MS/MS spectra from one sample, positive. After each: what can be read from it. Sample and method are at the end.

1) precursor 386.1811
173.096 (25, C12H13O+), 189.091 (23, C12H13O2+), 201.091 (23, C13H13O2+), 203.106 (22, C13H15O2+), 217.086 (22), 231.101 (27), 245.118 (26, C15H17O3+), 259.097 (33, C15H15O4+), 259.134 (27, C16H19O3+), 273.113 (26, C16H17O4+), 277.108 (26, C15H17O5+), 287.092 (25, C16H15O5+), 287.128 (53, C17H19O4+), 305.102 (57, C16H17O6+), 305.138 (55, C17H21O5+), 315.123 (34, C18H19O5+), 323.112 (76, C16H19O7+), 323.149 (36, C17H23O6+), 324.023 (27), 333.096 (37), 333.133 (78, C18H21O6+), 350.126 (23), 351.107 (100), 351.144 (90, C18H23O7+), 368.131 (23), 369.046 (43), 369.118 (59), 369.156 (53)
C18H28NO8+; most likely C18H24O8 as [M+NH4]+. No structure assigned. Confidence 0.97. Retention time: 4.0 min.

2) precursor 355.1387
145.101 (36, C11H13+), 157.101 (38, C12H13+), 159.080 (42, C11H11O+), 159.117 (37, C12H15+), 161.096 (41, C11H13O+), 173.096 (43, C12H13O+), 175.112 (41, C12H15O+), 187.112 (47, C13H15O+), 189.091 (63, C12H13O2+), 203.107 (57, C13H15O2+), 213.091 (38, C14H13O2+), 217.086 (54, C13H13O3+), 217.122 (37, C14H17O2+), 231.101 (72, C14H15O3+), 245.117 (66, C15H17O3+), 249.112 (37, C14H17O4+), 259.095 (47), 273.113 (80, C16H17O4+), 277.109 (40), 291.123 (86, C16H19O5+), 301.108 (41, C17H17O5+), 309.132 (47), 319.118 (88, C17H19O6+), 320.116 (42), 323.122 (48), 337.132 (100), 338.126 (69), 355.140 (44, C17H23O8+ precursor)
C17H23O8+; most likely C17H22O8 as [M+H]+. No structure assigned. Confidence 0.93. Retention time: 4.0 min.

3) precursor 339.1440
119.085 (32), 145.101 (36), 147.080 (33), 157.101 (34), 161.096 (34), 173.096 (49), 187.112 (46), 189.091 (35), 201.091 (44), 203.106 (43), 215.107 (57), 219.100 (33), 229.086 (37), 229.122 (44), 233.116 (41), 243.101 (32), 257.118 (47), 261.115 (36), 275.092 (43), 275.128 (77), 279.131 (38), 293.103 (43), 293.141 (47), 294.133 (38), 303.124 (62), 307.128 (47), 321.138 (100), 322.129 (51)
Losses from the precursor: 2 H2O to 303.124, C2H6O to 293.103, CH2O2 + H2O to 275.128. Low-mass fragments fit 157.101 C12H13+, 145.101 C11H13+, 119.085 C9H11+. Retention time: 4.2 min.

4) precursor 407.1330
185.097 (7, C13H13O+), 211.111 (7, C15H15O+), 213.091 (7, C14H13O2+), 227.107 (8, C15H15O2+), 241.122 (7, C16H17O2+), 255.101 (9, C16H15O3+), 255.139 (7, C17H19O2+), 269.118 (10, C17H17O3+), 283.099 (7), 283.134 (7), 297.113 (12, C18H17O4+), 301.110 (9), 315.125 (9), 325.107 (8, C19H17O5+), 325.144 (7), 329.105 (8), 343.117 (14, C19H19O6+), 343.155 (8), 345.137 (7), 347.118 (10), 361.129 (14, C19H21O7+), 371.110 (9), 371.158 (9), 375.112 (8), 375.161 (7), 389.128 (27), 389.168 (23), 407.135 (100, C20H23O9+ precursor)
Ion formula probably C20H23O9+. Another ion of the same compound would help confirm this. Confidence 0.78. Retention time: 4.0 min.

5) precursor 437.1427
109.065 (10, C7H9O+), 201.091 (9, C13H13O2+), 211.111 (10, C15H15O+), 213.091 (10, C14H13O2+), 239.107 (10, C16H15O2+), 241.122 (10, C16H17O2+), 243.102 (9, C15H15O3+), 253.122 (12, C17H17O2+), 257.118 (9, C16H17O3+), 267.102 (12, C17H15O3+), 285.112 (11, C17H17O4+), 295.133 (9, C19H19O3+), 299.129 (11), 313.108 (13, C18H17O5+), 327.124 (14), 341.101 (9, C19H17O6+), 345.135 (15), 355.118 (12, C20H19O6+), 359.110 (11), 373.126 (18), 391.137 (17), 401.116 (14), 401.170 (14), 405.122 (30), 419.131 (33), 419.192 (14), 420.176 (9), 437.144 (100, C21H25O10+ precursor)
Ion formula probably C21H25O10+. A better scan would help confirm this. Confidence 0.87. Retention time: 4.2 min.

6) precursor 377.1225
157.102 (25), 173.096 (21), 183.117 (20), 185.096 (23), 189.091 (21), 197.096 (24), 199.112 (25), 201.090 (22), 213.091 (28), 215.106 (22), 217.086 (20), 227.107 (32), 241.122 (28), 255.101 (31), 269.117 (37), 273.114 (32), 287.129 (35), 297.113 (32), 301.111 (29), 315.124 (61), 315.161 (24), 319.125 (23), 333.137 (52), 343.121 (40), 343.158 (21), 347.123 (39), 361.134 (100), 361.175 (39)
Ion formula probably C19H21O8+. Another ion of the same compound would help confirm this. Retention time: 3.9 min.

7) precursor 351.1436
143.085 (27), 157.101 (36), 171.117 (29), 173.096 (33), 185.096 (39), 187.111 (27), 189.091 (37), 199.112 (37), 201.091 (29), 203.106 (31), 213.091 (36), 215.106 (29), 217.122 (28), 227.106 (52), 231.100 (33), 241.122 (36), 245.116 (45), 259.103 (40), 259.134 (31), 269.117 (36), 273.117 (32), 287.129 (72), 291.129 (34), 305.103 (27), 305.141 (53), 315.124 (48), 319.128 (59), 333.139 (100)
Losses from the precursor: CH2O2 + H2O to 287.129, C6H10O5 to 189.091. Low-mass fragments fit 171.117 C13H15+, 157.101 C12H13+, 143.085 C11H11+. Retention time: 4.2 min.

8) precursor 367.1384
157.101 (17, C12H13+), 159.080 (18, C11H11O+), 173.096 (25, C12H13O+), 187.112 (18, C13H15O+), 189.091 (17, C12H13O2+), 199.112 (16, C14H15O+), 201.091 (26, C13H13O2+), 213.127 (16, C15H17O+), 215.107 (30, C14H15O2+), 229.122 (25, C15H17O2+), 243.102 (30, C15H15O3+), 243.138 (16, C16H19O2+), 257.117 (32, C16H17O3+), 261.111 (21), 271.097 (19, C16H15O4+), 275.128 (27, C16H19O4+), 285.112 (32, C17H17O4+), 289.108 (25), 303.123 (51, C17H19O5+), 303.160 (17), 307.121 (17), 321.135 (36), 331.118 (38, C18H19O6+), 331.156 (19), 335.118 (23), 349.131 (59), 349.172 (19), 367.141 (100, C18H23O8+ precursor)
C18H23O8+; most likely C18H22O8 as [M+H]+. No structure assigned. Confidence 0.88. Retention time: 4.3 min.

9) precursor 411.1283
201.091 (36, C13H13O2+), 213.091 (28, C14H13O2+), 215.107 (31, C14H15O2+), 227.107 (35, C15H15O2+), 241.123 (31, C16H17O2+), 243.100 (28), 257.117 (33, C16H17O3+), 259.097 (30, C15H15O4+), 269.116 (28), 273.113 (34, C16H17O4+), 283.133 (28), 287.092 (30, C16H15O5+), 287.128 (35, C17H19O4+), 301.107 (39, C17H17O5+), 315.088 (27), 319.120 (31), 329.102 (35, C18H17O6+), 329.139 (48), 347.113 (58, C18H19O7+), 347.151 (35), 357.134 (28), 365.123 (34, C18H21O8+), 375.101 (29), 375.149 (41), 379.153 (30), 393.122 (50), 393.168 (50), 411.128 (100, C19H23O10+ precursor)
Ion formula probably C19H23O10+. Confidence 0.88. Retention time: 4.0 min.

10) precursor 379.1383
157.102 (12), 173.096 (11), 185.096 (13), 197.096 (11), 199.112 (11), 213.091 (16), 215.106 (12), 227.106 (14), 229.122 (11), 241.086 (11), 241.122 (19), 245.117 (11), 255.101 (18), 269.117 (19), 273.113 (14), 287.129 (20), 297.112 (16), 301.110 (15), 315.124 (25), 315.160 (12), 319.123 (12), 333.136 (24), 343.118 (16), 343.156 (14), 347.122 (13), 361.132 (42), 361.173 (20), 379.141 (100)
Losses from the precursor: 2 H2O to 343.118. Low-mass fragments fit 157.102 C12H13+. Retention time: 4.2 min.

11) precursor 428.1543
227.107 (25, C15H15O2+), 245.117 (24, C15H17O3+), 255.102 (23, C16H15O3+), 269.117 (29, C17H17O3+), 273.113 (27, C16H17O4+), 287.092 (29, C16H15O5+), 287.128 (29, C17H19O4+), 301.107 (44, C17H17O5+), 301.144 (30, C18H21O4+), 305.102 (24, C16H17O6+), 315.086 (24, C17H15O6+), 315.123 (28, C18H19O5+), 319.118 (33, C17H19O6+), 329.102 (39, C18H17O6+), 329.139 (55), 333.097 (32, C17H17O7+), 333.134 (25), 347.112 (68, C18H19O7+), 347.150 (51), 357.133 (33), 365.121 (51), 365.162 (26), 375.106 (63, C19H19O8+), 375.145 (65), 393.117 (100, C19H21O9+), 393.156 (85), 411.121 (61), 411.170 (29)
C19H26NO10+; most likely C19H22O10 as [M+NH4]+. No structure assigned. Confidence 0.87. Retention time: 4.0 min.

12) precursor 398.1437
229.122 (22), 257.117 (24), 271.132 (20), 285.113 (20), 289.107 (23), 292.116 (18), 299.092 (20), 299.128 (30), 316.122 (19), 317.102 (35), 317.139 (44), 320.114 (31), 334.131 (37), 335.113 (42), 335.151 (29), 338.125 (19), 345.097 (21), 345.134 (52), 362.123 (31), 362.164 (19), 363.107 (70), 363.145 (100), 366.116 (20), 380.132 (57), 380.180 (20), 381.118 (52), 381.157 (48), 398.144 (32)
Ion formula probably C18H24NO9+. Retention time: 4.0 min.

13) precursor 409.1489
197.096 (14, C14H13O+), 199.112 (12, C14H15O+), 213.091 (13, C14H13O2+), 213.127 (13, C15H17O+), 225.091 (13, C15H13O2+), 227.107 (14, C15H15O2+), 239.106 (16, C16H15O2+), 241.123 (15, C16H17O2+), 243.101 (15), 253.123 (14, C17H17O2+), 257.117 (20, C16H17O3+), 267.102 (15, C17H15O3+), 271.102 (13, C9H19O9+), 271.131 (18), 285.113 (25, C17H17O4+), 299.128 (21, C18H19O4+), 303.125 (16), 313.109 (13), 327.123 (24, C19H19O5+), 331.121 (19), 345.135 (31), 349.134 (16), 359.120 (12), 363.148 (27), 373.130 (27), 377.131 (20), 391.142 (50), 409.151 (100, C20H25O9+ precursor)
Ion formula C20H25O9+; adduct and structure open. Confidence 1.00. Retention time: 4.2 min.

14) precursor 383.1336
173.096 (32, C12H13O+), 185.096 (31, C13H13O+), 189.091 (35, C12H13O2+), 201.091 (34, C13H13O2+), 203.107 (35, C13H15O2+), 213.091 (38, C14H13O2+), 215.106 (33, C14H15O2+), 217.086 (37, C13H13O3+), 227.107 (35, C15H15O2+), 229.122 (31, C15H17O2+), 231.102 (51, C14H15O3+), 245.117 (32, C15H17O3+), 255.102 (35, C16H15O3+), 259.097 (54, C15H15O4+), 273.113 (48, C16H17O4+), 287.092 (34, C16H15O5+), 291.124 (34), 301.107 (43, C17H17O5+), 301.144 (39), 305.103 (39), 319.118 (69, C17H19O6+), 337.130 (44), 347.113 (53, C18H19O7+), 347.150 (33), 365.126 (73), 365.168 (43), 366.161 (34), 383.133 (100, C18H23O9+ precursor)
C18H23O9+; most likely C18H22O9 as [M+H]+. No structure assigned. Confidence 0.86. Retention time: 4.1 min.

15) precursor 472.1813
213.091 (22, C14H13O2+), 227.107 (22, C15H15O2+), 241.123 (23, C16H17O2+), 257.118 (26, C16H17O3+), 269.117 (26), 271.098 (27), 273.113 (26, C16H17O4+), 285.113 (36), 299.092 (32), 299.128 (32, C18H19O4+), 313.107 (39, C18H17O5+), 327.123 (43, C19H19O5+), 331.118 (34, C18H19O6+), 341.102 (27, C19H17O6+), 345.133 (38, C19H21O6+), 349.129 (23), 355.118 (23, C20H19O6+), 359.113 (40, C19H19O7+), 363.104 (28), 373.129 (60, C20H21O7+), 377.124 (41, C19H21O8+), 391.139 (72, C20H23O8+), 401.120 (54), 405.118 (36, C20H21O9+), 409.153 (38), 419.132 (83), 437.147 (100), 455.156 (34)
C21H30NO11+; most likely C21H26O11 as [M+NH4]+. No structure assigned. Confidence 0.96. Retention time: 4.1 min.

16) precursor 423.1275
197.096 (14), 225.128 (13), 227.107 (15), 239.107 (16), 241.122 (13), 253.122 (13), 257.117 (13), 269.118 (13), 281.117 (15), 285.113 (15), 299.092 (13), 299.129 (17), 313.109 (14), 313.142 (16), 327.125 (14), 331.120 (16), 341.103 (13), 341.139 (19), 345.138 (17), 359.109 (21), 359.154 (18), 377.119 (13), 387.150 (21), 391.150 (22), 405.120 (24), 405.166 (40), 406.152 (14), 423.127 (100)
Ion formula probably C20H23O10+. A better scan would help confirm this. Retention time: 4.1 min.

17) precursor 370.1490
157.101 (35, C12H13+), 185.096 (23, C13H13O+), 203.107 (33, C13H15O2+), 215.107 (22, C14H15O2+), 217.123 (22, C14H17O2+), 229.122 (23, C15H17O2+), 243.101 (25, C15H15O3+), 243.139 (23, C16H19O2+), 261.112 (33, C15H17O4+), 271.133 (28), 275.126 (22), 289.107 (53, C16H17O5+), 289.143 (53), 292.119 (33), 306.136 (30), 307.118 (75, C16H19O6+), 307.154 (34), 317.102 (42, C17H17O6+), 317.139 (59), 320.114 (22), 334.132 (28), 335.113 (100, C17H19O7+), 335.149 (87), 338.125 (32), 352.141 (55), 353.124 (93, C17H21O8+), 353.161 (59), 370.153 (47, C17H24NO8+ precursor)
C17H24NO8+; most likely C17H20O8 as [M+NH4]+. No structure assigned. Confidence 0.87. Retention time: 4.3 min.

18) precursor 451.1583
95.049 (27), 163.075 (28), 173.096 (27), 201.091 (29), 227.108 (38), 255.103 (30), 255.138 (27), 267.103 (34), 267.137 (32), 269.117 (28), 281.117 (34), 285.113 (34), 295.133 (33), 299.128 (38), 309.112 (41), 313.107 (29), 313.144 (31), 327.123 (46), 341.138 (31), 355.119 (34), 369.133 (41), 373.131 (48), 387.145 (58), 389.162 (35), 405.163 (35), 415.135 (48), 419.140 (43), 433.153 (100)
Low-mass fragments fit 95.049 C6H7O+. Retention time: 4.5 min.

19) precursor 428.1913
215.107 (26, C14H15O2+), 241.122 (31), 269.117 (26, C17H17O3+), 273.112 (26), 283.097 (28, C17H15O4+), 287.092 (29), 287.122 (31), 297.112 (25, C18H17O4+), 301.107 (39, C17H17O5+), 301.143 (35, C18H21O4+), 315.122 (28, C18H19O5+), 319.117 (40, C17H19O6+), 329.101 (39), 329.138 (56, C19H21O5+), 333.097 (30, C17H17O7+), 333.134 (36, C18H21O6+), 347.112 (73, C18H19O7+), 347.149 (68, C19H23O6+), 357.133 (34, C20H21O6+), 365.121 (62), 365.163 (33), 375.106 (55), 375.145 (79, C20H23O7+), 393.117 (100), 393.156 (94), 410.142 (28), 411.119 (65), 411.168 (36)
C20H30NO9+; most likely C20H26O9 as [M+NH4]+. No structure assigned. Confidence 0.95. Retention time: 4.2 min.

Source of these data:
Source given for the study: environmental samples
Instrument: Q Exactive
Method: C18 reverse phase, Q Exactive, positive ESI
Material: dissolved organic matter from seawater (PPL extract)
Extract: solid phase extraction (PPL), methanol
Dataset: Lab ETNP 2017 and 2018
